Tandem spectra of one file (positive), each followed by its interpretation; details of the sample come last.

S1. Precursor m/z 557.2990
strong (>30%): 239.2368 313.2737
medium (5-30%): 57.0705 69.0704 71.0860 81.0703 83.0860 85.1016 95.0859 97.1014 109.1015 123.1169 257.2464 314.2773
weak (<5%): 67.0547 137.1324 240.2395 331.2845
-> Probably SQMG 16:0, C25H48O11S, as [M+H]+. Retention 25.2 min.
Assigned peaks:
  57.0705: C4H9+
  67.0547: C5H7+
  69.0704: C5H9+
  71.0860: C5H11+
  81.0703: C6H9+
  83.0860: C6H11+
  85.1016: C6H13+
  95.0859: C7H11+
  97.1014: C7H13+
  109.1015: C8H13+
  123.1169: C9H15+
  137.1324: C10H17+
  239.2368: C16H31O+
  313.2737: C19H37O3+

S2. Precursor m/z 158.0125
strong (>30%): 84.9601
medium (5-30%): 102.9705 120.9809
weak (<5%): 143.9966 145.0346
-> Reads as calcium adduct ion (CaC4H8NO3+). Retention 25.2 min.

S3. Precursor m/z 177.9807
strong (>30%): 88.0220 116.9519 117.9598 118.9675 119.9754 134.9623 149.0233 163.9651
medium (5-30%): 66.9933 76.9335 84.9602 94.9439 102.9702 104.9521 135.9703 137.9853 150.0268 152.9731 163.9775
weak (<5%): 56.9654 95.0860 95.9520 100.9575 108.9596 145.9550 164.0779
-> Likely inorganic or metal-containing ion. Retention 25.2 min.

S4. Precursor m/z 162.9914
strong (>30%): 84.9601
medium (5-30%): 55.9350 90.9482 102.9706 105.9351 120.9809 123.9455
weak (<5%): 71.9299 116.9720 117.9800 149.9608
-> Likely inorganic or metal-containing ion. Retention 25.2 min.

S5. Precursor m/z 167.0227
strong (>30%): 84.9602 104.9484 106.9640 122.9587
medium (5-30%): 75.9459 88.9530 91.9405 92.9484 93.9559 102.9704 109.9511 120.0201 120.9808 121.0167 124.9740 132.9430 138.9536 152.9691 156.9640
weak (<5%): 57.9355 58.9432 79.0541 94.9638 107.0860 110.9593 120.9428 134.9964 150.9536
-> Likely inorganic or metal-containing ion. Retention 25.2 min.

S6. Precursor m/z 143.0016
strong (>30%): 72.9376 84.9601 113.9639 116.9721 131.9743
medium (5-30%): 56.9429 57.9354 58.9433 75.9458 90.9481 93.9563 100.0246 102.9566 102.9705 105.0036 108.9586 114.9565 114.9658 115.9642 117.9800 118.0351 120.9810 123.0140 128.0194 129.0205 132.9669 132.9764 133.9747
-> Likely inorganic or metal-containing ion. Retention 25.2 min.

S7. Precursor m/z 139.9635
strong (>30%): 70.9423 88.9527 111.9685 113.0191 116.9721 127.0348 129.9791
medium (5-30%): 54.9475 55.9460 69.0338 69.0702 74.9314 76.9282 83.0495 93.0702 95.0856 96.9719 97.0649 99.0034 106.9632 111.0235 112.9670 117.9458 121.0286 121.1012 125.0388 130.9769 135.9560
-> Losses from the precursor: CO to 111.9685. Formula: undetermined. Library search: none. Retention 25.2 min.

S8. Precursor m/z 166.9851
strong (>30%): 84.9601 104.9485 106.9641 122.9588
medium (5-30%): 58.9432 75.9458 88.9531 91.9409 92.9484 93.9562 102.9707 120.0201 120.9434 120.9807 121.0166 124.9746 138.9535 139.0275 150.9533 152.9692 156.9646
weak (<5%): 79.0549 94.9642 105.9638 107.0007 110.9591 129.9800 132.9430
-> Likely inorganic or metal-containing ion. Retention 25.2 min.

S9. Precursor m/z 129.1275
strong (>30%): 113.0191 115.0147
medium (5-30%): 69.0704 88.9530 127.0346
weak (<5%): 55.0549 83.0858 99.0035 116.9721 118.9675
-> Ion C8H17O+, likely [M+H]+ of C8H16O; structure open. Some main peaks are unassigned, so the spectrum may be mixed. Retention 25.2 min.

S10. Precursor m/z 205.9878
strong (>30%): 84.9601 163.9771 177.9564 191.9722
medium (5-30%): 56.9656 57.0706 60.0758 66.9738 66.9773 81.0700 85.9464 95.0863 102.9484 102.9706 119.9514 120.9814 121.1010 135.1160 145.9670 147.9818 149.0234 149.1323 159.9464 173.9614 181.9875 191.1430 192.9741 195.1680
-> Likely inorganic or metal-containing ion. Retention 25.3 min.

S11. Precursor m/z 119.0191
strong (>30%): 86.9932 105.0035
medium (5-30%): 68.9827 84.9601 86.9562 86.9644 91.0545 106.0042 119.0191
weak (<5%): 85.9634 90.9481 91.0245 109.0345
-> Reads as magnesium adduct ion (MgC2H7O4+). Retention 25.3 min.

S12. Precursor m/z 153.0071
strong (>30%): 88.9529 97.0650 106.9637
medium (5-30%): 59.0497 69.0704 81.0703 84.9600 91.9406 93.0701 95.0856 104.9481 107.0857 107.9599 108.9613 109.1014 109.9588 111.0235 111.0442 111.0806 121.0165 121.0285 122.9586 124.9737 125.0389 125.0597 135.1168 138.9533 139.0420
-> Formula: undetermined. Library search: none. Retention 25.3 min.

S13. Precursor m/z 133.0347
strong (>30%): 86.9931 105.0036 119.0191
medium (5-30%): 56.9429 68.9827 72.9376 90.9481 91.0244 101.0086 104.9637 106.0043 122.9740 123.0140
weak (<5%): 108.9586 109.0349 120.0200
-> Reads as magnesium adduct ion (MgC3H9O4+). Retention 25.3 min.

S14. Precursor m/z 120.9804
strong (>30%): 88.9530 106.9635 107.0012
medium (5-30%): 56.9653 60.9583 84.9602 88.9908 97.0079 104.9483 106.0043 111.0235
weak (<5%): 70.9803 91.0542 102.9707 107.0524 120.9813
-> Losses from the precursor: 2 H2O to 84.9602, C2H4O2 to 60.9583. Formula: undetermined. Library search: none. Retention 25.3 min.

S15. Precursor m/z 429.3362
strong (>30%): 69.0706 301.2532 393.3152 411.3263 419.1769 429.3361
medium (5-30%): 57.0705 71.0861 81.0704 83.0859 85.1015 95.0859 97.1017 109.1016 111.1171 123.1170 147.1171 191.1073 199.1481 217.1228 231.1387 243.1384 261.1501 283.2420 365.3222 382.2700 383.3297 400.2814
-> Composition C28H45O3+; not identified further. Retention 25.3 min.
Assigned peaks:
  57.0705: C4H9+
  69.0706: C5H9+
  71.0861: C5H11+
  81.0704: C6H9+
  83.0859: C6H11+
  85.1015: C6H13+
  95.0859: C7H11+
  97.1017: C7H13+
  109.1016: C8H13+
  111.1171: C8H15+
  123.1170: C9H15+
  147.1171: C11H15+
  191.1073: C12H15O2+
  199.1481: C15H19+
  217.1228: C14H17O2+
  231.1387: C15H19O2+ (loss of C13H26O)
  243.1384: C16H19O2+ (loss of C12H26O)
  283.2420: C21H31+ (loss of C7H14O3)
  301.2532: C21H33O+ (loss of C7H12O2)
  365.3222: C27H41+ (loss of CH2O2 + H2O)
  393.3152: C28H41O+ (loss of 2 H2O)
  411.3263: C28H43O2+ (loss of H2O)
  429.3361: precursor

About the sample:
Species: Pavona decussata
MS platform: ThermoTM Q-ExactiveTM mass spectrometer
Preparation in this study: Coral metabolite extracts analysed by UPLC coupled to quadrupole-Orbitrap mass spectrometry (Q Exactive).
Sample: material: coral
Title: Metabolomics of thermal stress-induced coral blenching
